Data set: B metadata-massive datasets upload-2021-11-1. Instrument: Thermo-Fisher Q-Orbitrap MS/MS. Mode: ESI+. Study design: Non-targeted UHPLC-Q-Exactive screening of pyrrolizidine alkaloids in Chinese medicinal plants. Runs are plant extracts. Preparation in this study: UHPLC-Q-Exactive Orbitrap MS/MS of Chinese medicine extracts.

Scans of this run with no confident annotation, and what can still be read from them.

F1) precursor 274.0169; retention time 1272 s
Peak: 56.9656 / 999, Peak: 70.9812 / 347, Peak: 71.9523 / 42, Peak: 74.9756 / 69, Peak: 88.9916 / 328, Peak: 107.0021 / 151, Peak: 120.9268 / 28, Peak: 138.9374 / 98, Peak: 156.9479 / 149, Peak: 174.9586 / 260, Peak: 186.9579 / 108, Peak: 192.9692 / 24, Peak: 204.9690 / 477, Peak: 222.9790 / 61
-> Likely inorganic or metal-containing ion. Estimated probability 0.80.

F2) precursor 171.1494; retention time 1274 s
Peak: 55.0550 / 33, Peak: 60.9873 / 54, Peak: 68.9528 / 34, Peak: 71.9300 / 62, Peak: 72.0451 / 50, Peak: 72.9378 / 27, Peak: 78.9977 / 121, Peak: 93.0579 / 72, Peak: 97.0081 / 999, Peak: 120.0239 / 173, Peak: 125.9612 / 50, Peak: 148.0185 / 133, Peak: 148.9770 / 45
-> Best ion formula, uncertain: C9H19N2O+. The call may need more than this one scan. Much of the strong signal is not assigned to this ion.

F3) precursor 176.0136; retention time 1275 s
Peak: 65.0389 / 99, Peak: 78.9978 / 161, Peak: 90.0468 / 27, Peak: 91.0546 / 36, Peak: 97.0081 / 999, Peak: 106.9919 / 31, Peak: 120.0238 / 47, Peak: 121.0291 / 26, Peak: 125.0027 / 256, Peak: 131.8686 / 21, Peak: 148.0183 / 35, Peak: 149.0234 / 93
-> Unassigned.

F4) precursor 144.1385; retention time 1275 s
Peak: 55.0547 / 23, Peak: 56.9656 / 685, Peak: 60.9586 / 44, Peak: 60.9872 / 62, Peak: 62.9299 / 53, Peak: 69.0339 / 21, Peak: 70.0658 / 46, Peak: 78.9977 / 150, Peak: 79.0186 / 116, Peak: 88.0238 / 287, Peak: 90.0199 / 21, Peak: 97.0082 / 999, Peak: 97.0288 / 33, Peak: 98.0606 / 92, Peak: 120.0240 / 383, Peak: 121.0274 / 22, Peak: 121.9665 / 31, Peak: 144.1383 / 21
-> Best ion formula, uncertain: C8H18NO+. Much of the strong signal is not assigned to this ion.

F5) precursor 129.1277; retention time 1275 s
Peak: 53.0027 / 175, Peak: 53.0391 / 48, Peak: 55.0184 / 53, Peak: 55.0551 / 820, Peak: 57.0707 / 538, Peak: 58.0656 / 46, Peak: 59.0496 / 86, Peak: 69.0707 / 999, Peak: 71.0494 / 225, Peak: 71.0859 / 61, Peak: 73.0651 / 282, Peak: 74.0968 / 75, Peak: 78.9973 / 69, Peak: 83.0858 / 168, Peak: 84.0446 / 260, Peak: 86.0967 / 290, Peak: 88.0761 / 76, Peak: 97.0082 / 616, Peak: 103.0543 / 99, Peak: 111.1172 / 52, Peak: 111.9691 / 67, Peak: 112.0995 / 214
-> Mass differences fit C2H6O to 83.0858, C4H8 to 73.0651. Fragments with one fitting formula: 111.1172 C8H15+, 86.0967 C5H12N+, 83.0858 C6H11+, 74.0968 C4H12N+, 73.0651 C4H9O+, 71.0859 C5H11+, 71.0494 C4H7O+, 59.0496 C3H7O+. Often a marker: 86.0967 (leucine or isoleucine immonium); isomers are possible.

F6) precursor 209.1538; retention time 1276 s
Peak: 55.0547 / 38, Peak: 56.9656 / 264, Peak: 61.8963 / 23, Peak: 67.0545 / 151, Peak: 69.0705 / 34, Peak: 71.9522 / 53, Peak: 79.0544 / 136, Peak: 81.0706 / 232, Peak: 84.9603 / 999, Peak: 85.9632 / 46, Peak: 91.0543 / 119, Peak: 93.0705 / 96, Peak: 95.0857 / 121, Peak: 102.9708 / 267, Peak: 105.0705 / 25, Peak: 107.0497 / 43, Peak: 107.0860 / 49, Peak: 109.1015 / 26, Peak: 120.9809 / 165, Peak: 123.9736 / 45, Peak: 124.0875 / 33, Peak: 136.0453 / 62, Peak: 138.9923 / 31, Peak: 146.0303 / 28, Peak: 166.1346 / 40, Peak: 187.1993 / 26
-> Best ion formula, uncertain: C13H21O2+. Much of the strong signal is not assigned to this ion.

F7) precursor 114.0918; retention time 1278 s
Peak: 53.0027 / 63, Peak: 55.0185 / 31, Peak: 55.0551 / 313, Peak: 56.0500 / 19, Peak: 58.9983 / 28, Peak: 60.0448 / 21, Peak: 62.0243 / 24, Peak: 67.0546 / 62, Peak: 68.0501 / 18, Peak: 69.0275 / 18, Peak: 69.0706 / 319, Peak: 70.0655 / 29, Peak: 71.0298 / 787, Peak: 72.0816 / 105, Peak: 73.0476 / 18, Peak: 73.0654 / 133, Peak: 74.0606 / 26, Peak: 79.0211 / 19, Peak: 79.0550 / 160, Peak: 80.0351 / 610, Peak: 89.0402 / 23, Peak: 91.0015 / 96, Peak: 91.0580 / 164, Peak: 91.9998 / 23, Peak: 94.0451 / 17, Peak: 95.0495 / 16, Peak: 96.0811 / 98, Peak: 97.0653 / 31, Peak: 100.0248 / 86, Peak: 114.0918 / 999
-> Composition C6H12NO+; not identified further.

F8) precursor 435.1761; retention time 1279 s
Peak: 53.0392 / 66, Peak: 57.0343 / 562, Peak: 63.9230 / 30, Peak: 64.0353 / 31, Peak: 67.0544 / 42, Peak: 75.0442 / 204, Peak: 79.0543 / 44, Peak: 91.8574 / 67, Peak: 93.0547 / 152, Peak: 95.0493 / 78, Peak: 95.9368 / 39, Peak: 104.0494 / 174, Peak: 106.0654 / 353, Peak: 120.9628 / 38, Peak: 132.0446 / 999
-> Fragments with one fitting formula: 106.0654 C7H8N+, 104.0494 C7H6N+, 95.0493 C6H7O+, 93.0547 C3H9O3+, 75.0442 C3H7O2+.

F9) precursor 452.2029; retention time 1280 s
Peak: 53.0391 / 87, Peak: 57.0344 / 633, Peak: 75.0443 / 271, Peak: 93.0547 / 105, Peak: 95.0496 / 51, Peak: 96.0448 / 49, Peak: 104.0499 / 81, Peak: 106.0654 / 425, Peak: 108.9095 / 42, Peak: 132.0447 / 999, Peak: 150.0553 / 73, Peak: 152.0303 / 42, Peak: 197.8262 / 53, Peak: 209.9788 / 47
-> Fragments with one fitting formula: 106.0654 C7H8N+, 104.0499 C7H6N+, 95.0496 C6H7O+, 93.0547 C3H9O3+, 75.0443 C3H7O2+, 53.0391 C4H5+.

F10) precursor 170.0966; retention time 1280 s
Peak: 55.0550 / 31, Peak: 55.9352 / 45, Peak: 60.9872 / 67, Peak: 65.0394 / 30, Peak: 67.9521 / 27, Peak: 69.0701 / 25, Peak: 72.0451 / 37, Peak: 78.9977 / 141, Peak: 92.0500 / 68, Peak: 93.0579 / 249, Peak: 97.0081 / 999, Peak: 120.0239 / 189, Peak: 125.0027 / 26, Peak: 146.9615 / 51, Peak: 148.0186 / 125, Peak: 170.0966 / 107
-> Composition C12H12N+; not identified further.

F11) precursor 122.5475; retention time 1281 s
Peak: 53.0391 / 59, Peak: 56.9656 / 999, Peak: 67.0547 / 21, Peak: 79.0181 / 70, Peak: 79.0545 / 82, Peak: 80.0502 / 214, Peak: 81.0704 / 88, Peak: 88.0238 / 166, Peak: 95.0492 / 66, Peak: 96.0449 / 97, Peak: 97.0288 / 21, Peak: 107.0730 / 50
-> Unknown.

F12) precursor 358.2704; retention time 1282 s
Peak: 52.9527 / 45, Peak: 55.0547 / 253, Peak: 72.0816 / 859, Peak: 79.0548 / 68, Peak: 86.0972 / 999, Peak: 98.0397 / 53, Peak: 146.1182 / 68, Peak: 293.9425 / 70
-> Best ion formula, uncertain: C18H36N3O4+. Estimated probability 0.51.
Fragment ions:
- 55.0547: C4H7+
- 72.0816: C4H10N+
- 79.0548: C6H7+
- 86.0972: C5H12N+
- 146.1182: C7H16NO2+

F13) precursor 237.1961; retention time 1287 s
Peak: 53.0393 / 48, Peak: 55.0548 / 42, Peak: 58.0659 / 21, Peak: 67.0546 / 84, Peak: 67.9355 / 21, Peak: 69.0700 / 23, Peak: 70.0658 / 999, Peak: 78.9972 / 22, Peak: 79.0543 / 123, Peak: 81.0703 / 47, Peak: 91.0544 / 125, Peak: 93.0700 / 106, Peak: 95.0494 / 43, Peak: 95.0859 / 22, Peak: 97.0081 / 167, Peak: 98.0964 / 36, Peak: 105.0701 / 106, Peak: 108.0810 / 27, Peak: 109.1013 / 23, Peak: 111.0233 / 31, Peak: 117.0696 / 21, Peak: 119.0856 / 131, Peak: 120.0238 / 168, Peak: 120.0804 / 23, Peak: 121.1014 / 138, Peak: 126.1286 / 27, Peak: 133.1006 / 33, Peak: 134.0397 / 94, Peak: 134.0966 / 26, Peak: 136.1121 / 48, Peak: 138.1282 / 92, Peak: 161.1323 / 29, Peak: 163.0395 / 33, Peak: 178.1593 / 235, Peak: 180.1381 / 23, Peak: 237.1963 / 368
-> Best ion formula, uncertain: C14H25N2O+. Estimated probability 0.54.
Fragment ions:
- 53.0393: C4H5+
- 55.0548: C4H7+
- 67.0546: C5H7+
- 70.0658: C4H8N+
- 79.0543: C6H7+
- 81.0703: C6H9+
- 91.0544: C7H7+
- 93.0700: C7H9+
- 95.0494: C6H7O+
- 105.0701: C8H9+
- 119.0856: C9H11+
- 121.1014: C9H13+
- 136.1121: C9H14N+
- 138.1282: C9H16N+ (C5H9NO lost)
- 178.1593: C12H20N+ (C2H5NO lost)
- 237.1963: C14H25N2O+ (precursor)

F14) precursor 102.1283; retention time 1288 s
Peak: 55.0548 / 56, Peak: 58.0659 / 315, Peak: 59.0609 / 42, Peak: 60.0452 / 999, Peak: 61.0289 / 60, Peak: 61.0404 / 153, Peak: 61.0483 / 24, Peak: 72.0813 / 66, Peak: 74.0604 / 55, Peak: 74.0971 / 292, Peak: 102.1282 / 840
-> Mass differences fit C2H4 to 74.0971. Fragments with one fitting formula: 72.0813 C4H10N+.

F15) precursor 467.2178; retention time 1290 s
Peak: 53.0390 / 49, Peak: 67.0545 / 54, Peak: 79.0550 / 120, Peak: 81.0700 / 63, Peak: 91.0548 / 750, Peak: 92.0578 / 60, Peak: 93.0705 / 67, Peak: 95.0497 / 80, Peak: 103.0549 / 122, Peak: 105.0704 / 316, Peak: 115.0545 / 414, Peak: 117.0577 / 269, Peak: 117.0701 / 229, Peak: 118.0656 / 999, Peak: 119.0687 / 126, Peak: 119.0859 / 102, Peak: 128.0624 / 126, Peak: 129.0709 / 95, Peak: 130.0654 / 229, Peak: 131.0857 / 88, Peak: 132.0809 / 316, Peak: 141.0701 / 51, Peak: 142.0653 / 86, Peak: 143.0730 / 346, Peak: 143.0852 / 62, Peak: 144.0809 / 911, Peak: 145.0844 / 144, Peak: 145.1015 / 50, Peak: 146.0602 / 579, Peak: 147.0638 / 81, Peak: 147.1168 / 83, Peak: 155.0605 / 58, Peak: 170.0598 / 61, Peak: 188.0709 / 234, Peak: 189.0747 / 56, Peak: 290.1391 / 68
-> Ranked ion formulas (unconfirmed): C26H31N2O6+ 0.86. The first would be C26H30N2O6 as [M+H]+. Under C26H31N2O6+: main product ions: 290.1391 C16H20NO4+, 188.0709 C11H10NO2+, 170.0598 C11H8NO+, 155.0605 C10H7N2+, 147.1168 C11H15+, 146.0602 C9H8NO+, 145.1015 C11H13+, 144.0809 C10H10N+, 143.0852 C11H11+, 142.0653 C10H8N+, 141.0701 C11H9+, 132.0809 C9H10N+, 131.0857 C10H11+, 130.0654 C9H8N+, 129.0709 C10H9+, 119.0859 C9H11+, 118.0656 C8H8N+, 117.0701 C9H9+, 115.0545 C9H7+, 105.0704 C8H9+, 103.0549 C8H7+, 95.0497 C6H7O+, 93.0705 C7H9+, 91.0548 C7H7+, 81.0700 C6H9+, 79.0550 C6H7+, 67.0545 C5H7+, 53.0390 C4H5+.

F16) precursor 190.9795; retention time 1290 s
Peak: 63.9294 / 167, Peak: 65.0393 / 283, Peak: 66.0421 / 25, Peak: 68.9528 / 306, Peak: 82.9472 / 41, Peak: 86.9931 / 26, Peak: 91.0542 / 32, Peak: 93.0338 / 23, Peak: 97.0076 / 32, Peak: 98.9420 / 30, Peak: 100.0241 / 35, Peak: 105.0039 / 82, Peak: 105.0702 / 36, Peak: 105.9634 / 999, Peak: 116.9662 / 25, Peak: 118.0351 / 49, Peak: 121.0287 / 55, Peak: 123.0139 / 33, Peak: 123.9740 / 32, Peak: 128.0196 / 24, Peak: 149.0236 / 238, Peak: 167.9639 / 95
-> Probably not a sample metabolite as such: calcium adduct ion, CaC3H7N2O3S+. Estimated probability 0.53.
